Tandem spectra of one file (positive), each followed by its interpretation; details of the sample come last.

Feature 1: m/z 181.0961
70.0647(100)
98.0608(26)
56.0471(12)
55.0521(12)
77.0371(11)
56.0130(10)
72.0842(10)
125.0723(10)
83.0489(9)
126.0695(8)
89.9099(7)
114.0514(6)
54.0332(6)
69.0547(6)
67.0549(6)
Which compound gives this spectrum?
Ion formula probably C9H13N2O2+. A better scan would help confirm this. Retention time: 0.5 min.
Peak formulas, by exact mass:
- 54.0332: C3H4N+
- 56.0130: C2H2NO+
- 67.0549: C5H7+
- 70.0647: C4H8N+
- 77.0371: C6H5+
- 83.0489: C5H7O+ loss of C4H6N2O
- 98.0608: C5H8NO+ loss of C4H5NO

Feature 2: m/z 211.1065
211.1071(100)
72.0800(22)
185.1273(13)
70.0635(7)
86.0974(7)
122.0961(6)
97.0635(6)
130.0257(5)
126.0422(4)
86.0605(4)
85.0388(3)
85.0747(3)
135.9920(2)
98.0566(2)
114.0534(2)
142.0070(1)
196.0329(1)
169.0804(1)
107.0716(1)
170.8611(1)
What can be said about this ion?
C10H15N2O3+; most likely C10H14N2O3 as [M+H]+. No structure assigned. A better scan would help confirm this. Retention time: 0.5 min.
Candidates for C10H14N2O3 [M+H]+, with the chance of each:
- 0.28 Cyclic-Pro-hyp, O=C1C2CC(O)CN2C(=O)C2CCCN12
- 0.06 Pelopurin A, O=C1C2CCCN2C(=O)C2(O)CCCN12
- 0.66 something else
Peak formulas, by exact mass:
- 70.0635: C4H8N+
- 72.0800: C4H10N+
- 85.0388: C3H5N2O+
- 85.0747: C4H9N2+
- 86.0605: C4H8NO+
- 86.0974: C5H12N+
- 97.0635: C6H9O+
- 107.0716: C4H11O3+
- 114.0534: C5H8NO2+ loss of C5H7NO
- 122.0961: C8H12N+ loss of C2H3NO3
- 211.1071: C10H15N2O3+ precursor

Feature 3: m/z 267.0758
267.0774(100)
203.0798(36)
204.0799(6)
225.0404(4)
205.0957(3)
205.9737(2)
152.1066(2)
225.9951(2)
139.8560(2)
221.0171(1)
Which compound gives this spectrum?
Ion formula probably C10H16N2NaO3S+. A better scan would help confirm this. Retention time: 0.6 min.
Candidates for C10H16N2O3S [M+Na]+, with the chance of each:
- 0.26 Cyclo(L-Pro-OMet), C[S+]([O-])CCC1NC(=O)C2CCCN2C1=O
- 0.74 something else
Peak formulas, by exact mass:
- 152.1066: C9H14NO+
- 205.0957: C9H14N2NaO2+ loss of CH2OS
- 267.0774: C10H16N2NaO3S+ precursor

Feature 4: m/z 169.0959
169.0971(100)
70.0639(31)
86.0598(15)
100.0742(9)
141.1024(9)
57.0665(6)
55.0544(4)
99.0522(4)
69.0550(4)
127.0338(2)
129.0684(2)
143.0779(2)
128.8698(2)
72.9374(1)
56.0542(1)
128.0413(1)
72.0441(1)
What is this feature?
C8H13N2O2+; most likely C8H12N2O2 as [M+H]+. No structure assigned. Retention time: 0.6 min.
Candidates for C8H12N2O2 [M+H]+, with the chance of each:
- 0.35 Cyclo(-Ala-Pro), CC1N=C(O)C2CCCN2C1=O
- 0.05 1-methyl-3-prop-2-enylpiperazine-2,5-dione, C=CCC1NC(=O)CN(C)C1=O
- 0.04 3-methyl-6-prop-1-en-2-ylpiperazine-2,5-dione, C=C(C)C1NC(=O)C(C)NC1=O
- 0.56 something else
Peak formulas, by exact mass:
- 55.0544: C4H7+
- 70.0639: C4H8N+ loss of C4H5NO2
- 86.0598: C4H8NO+ loss of C4H5NO
- 100.0742: C5H10NO+ loss of C3H3NO
- 141.1024: C7H13N2O+ loss of CO
- 169.0971: C8H13N2O2+ precursor

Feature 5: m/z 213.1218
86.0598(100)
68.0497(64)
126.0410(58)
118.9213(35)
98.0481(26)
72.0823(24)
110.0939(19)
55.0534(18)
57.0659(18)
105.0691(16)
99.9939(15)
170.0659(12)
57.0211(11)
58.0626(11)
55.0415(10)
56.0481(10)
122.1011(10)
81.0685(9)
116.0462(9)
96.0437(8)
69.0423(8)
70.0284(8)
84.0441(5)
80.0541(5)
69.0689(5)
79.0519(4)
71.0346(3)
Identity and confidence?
Ion formula probably C10H17N2O3+. Retention time: 0.6 min.
Candidates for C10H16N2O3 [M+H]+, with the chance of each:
- 0.11 Butabarbital, CCC(C)C1(CC)C(=O)N=C(O)NC1=O
- 0.04 staphyloamide B, CC(C)C1NC(=O)C2(O)CCCN2C1=O
- 0.85 something else
Peak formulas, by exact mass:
- 55.0534: C4H7+
- 56.0481: C3H6N+
- 68.0497: C4H6N+
- 69.0689: C5H9+
- 70.0284: C3H4NO+
- 81.0685: C6H9+
- 84.0441: C4H6NO+
- 86.0598: C4H8NO+
- 96.0437: C5H6NO+
- 105.0691: C8H9+

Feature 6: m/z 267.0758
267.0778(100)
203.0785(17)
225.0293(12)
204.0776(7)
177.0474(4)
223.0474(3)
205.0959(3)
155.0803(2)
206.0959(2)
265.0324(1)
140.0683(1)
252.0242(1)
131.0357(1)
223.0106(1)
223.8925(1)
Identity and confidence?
Ion formula probably C10H16N2NaO3S+. A better scan would help confirm this. Retention time: 0.6 min.
Candidates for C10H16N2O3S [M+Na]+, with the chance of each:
- 0.26 Cyclo(L-Pro-OMet), C[S+]([O-])CCC1NC(=O)C2CCCN2C1=O
- 0.74 something else
Peak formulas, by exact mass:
- 140.0683: C5H11NNaO2+
- 155.0803: C7H11N2O2+
- 177.0474: C9H9N2S+ loss of CH7NaO3
- 203.0785: C9H12N2NaO2+ loss of CH4OS
- 205.0959: C9H14N2NaO2+ loss of CH2OS
- 225.0293: C7H10N2NaO3S+ loss of C3H6
- 267.0778: C10H16N2NaO3S+ precursor

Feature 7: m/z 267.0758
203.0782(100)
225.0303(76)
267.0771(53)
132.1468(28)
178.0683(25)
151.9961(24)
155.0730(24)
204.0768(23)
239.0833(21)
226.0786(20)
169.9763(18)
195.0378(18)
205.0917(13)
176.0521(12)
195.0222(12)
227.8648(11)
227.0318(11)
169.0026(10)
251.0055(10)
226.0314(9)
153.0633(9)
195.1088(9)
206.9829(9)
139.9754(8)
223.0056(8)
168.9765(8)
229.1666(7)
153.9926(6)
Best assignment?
Ion formula probably C10H16N2NaO3S+. A better scan would help confirm this. Retention time: 0.6 min.
Candidates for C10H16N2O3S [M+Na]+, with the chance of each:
- 0.26 Cyclo(L-Pro-OMet), C[S+]([O-])CCC1NC(=O)C2CCCN2C1=O
- 0.74 something else
Peak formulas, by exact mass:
- 153.0633: C5H10N2NaO2+
- 153.9926: C4H5NNaO2S+
- 169.0026: C4H6N2NaO2S+ loss of C6H10O
- 176.0521: C10H10NS+ loss of H6NNaO3
- 178.0683: C10H12NS+ loss of H4NNaO3
- 195.1088: C8H16N2NaO2+ loss of C2OS
- 203.0782: C9H12N2NaO2+ loss of CH4OS
- 225.0303: C7H10N2NaO3S+ loss of C3H6
- 239.0833: C9H16N2NaO2S+ loss of CO
- 267.0771: C10H16N2NaO3S+ precursor

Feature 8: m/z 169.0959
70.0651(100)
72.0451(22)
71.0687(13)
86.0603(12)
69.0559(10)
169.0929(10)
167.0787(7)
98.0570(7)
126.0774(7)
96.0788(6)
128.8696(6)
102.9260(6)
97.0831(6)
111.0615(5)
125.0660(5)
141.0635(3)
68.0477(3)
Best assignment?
[M+H]+ of C8H12N2O2, probably Cyclo(-Ala-Pro), CC1N=C(O)C2CCCN2C1=O. Retention time: 0.6 min.
Candidates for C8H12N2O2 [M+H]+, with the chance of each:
- 0.70 Cyclo(-Ala-Pro), CC1N=C(O)C2CCCN2C1=O
- 0.30 something else
Peak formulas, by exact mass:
- 70.0651: C4H8N+ pyrrolinium (proline/pyrrolidine immonium)
- 72.0451: C3H6NO+ loss of C5H7NO
- 86.0603: C4H8NO+ loss of C4H5NO
- 96.0788: C6H10N+ loss of C2H3NO2

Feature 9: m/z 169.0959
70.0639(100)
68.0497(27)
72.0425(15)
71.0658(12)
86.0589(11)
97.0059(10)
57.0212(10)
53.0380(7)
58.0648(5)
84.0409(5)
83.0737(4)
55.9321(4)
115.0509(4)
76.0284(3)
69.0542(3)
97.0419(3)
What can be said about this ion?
C8H13N2O2+; most likely C8H12N2O2 as [M+H]+. No structure assigned. Retention time: 0.6 min.
Candidates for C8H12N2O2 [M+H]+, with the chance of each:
- 0.26 Cyclo(-Ala-Pro), CC1N=C(O)C2CCCN2C1=O
- 0.74 something else
Peak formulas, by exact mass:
- 53.0380: C4H5+
- 58.0648: C3H8N+
- 68.0497: C4H6N+
- 70.0639: C4H8N+ loss of C4H5NO2
- 72.0425: C3H6NO+ loss of C5H7NO
- 86.0589: C4H8NO+ loss of C4H5NO
- 115.0509: C4H7N2O2+ loss of C4H6

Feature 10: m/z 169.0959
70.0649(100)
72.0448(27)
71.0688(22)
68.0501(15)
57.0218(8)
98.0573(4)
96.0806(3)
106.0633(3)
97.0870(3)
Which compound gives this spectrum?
C8H13N2O2+; most likely C8H12N2O2 as [M+H]+. No structure assigned. Retention time: 0.6 min.
Candidates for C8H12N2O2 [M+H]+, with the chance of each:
- 0.27 Cyclo(-Ala-Pro), CC1N=C(O)C2CCCN2C1=O
- 0.73 something else
Peak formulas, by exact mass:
- 68.0501: C4H6N+
- 70.0649: C4H8N+ loss of C4H5NO2
- 72.0448: C3H6NO+ loss of C5H7NO

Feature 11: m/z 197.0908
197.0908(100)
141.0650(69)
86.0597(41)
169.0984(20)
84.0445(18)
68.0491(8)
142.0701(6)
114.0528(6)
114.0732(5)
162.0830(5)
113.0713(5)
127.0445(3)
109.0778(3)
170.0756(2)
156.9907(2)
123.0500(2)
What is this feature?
The ion is C9H13N2O3+. A better scan would help confirm this. Retention time: 0.7 min.
Peak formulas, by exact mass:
- 68.0491: C4H6N+
- 84.0445: C4H6NO+
- 86.0597: C4H8NO+
- 113.0713: C5H9N2O+ loss of C4H4O2
- 141.0650: C6H9N2O2+ loss of C3H4O
- 197.0908: C9H13N2O3+ precursor

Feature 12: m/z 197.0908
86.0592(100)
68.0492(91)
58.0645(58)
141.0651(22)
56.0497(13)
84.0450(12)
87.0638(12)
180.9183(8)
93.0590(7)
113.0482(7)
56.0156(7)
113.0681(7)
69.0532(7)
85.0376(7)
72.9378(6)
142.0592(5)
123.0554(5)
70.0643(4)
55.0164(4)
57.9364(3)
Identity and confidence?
C9H13N2O3+; most likely C9H12N2O3 as [M+H]+. No structure assigned. Retention time: 0.7 min.
Candidates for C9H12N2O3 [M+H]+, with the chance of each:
- 0.04 C=CCN1C(=O)N2CCCC2(O)C1=O
- 0.03 C=CCN1C(=O)C2CC(O)CN2C1=O (in silico)
- 0.03 C=CC1NC(=O)C2CC(O)CN2C1=O (in silico)
- 0.03 O=C1C2CC(O)CN2C(=O)N1C1CC1 (in silico)
- 0.87 something else
Peak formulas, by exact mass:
- 55.0164: C3H3O+
- 56.0497: C3H6N+
- 58.0645: C3H8N+
- 68.0492: C4H6N+
- 70.0643: C4H8N+
- 84.0450: C4H6NO+
- 86.0592: C4H8NO+
- 123.0554: C6H7N2O+ loss of C3H6O2
- 141.0651: C6H9N2O2+ loss of C3H4O

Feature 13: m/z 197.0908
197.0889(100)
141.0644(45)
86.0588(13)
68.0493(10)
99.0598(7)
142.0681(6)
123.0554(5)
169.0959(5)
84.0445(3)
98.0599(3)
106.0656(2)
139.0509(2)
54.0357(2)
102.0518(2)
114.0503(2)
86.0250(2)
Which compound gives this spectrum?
Candidate ion formulas, none certain: C9H13N2O3+, score 0.83. The first would be C9H12N2O3 as [M+H]+. Under C9H13N2O3+: fragment formulas: 169.0959 C8H13N2O2+, 141.0644 C6H9N2O2+, 139.0509 C6H7N2O2+, 123.0554 C6H7N2O+, 106.0656 C7H8N+, 98.0599 C5H8NO+, 86.0588 C4H8NO+, 84.0445 C4H6NO+, 68.0493 C4H6N+. Neutral losses: CO to 169.0959, C5H7NO3 to 68.0493. Retention time: 0.7 min.

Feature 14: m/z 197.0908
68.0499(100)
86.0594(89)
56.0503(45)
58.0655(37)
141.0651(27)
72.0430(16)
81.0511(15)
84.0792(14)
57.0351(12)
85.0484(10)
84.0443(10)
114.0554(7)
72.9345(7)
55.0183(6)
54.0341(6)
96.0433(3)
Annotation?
C9H13N2O3+; most likely C9H12N2O3 as [M+H]+. No structure assigned. Retention time: 0.7 min.
Candidates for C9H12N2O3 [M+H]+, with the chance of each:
- 0.04 C=CCN1C(=O)N2CCCC2(O)C1=O
- 0.03 C=CCN1C(=O)C2CC(O)CN2C1=O (in silico)
- 0.03 C=CC1NC(=O)C2CC(O)CN2C1=O (in silico)
- 0.03 O=C1C2CC(O)CN2C(=O)N1C1CC1 (in silico)
- 0.87 something else
Peak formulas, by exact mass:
- 54.0341: C3H4N+
- 55.0183: C3H3O+
- 56.0503: C3H6N+
- 58.0655: C3H8N+
- 68.0499: C4H6N+
- 72.0430: C3H6NO+
- 84.0443: C4H6NO+
- 84.0792: C5H10N+
- 86.0594: C4H8NO+
- 114.0554: C5H8NO2+ loss of C4H5NO
- 141.0651: C6H9N2O2+ loss of C3H4O

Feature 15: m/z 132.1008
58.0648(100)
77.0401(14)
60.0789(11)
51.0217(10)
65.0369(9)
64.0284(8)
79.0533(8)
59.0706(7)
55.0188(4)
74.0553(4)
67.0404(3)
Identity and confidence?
C6H14NO2+; most likely C6H13NO2 as [M+H]+. No structure assigned. Retention time: 0.7 min.
Candidates, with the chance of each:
- 0.29 Alanine betaine, CC(C(=O)[O-])[N+](C)(C)C as [M+H]+
- 0.07 (2-methoxy-2-oxoethyl)-trimethylazanium, COC(=O)C[N+](C)(C)C as [M]+
- 0.04 Beta-alanine betaine, C[N+](C)(C)CCC(=O)[O-] as [M+H]+
- 0.04 (3-hydroxy-2-oxopropyl)-trimethylazanium, C[N+](C)(C)CC(=O)CO as [M]+
- 0.56 something else
Peak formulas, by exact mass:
- 51.0217: C4H3+ loss of C2H11NO2
- 55.0188: C3H3O+ loss of C3H11NO
- 58.0648: C3H8N+ loss of C3H6O2
- 65.0369: C5H5+ loss of CH9NO2
- 79.0533: C6H7+ loss of 2 H2O + NH3

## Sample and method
Organism or sample type: Antarctic bacteria
Instrument: Agilent QTOF
Study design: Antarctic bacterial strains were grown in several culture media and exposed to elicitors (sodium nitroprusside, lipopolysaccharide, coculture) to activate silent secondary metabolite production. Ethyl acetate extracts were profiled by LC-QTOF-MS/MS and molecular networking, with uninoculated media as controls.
Treatment: sodium nitroprusside (SNP)
Study: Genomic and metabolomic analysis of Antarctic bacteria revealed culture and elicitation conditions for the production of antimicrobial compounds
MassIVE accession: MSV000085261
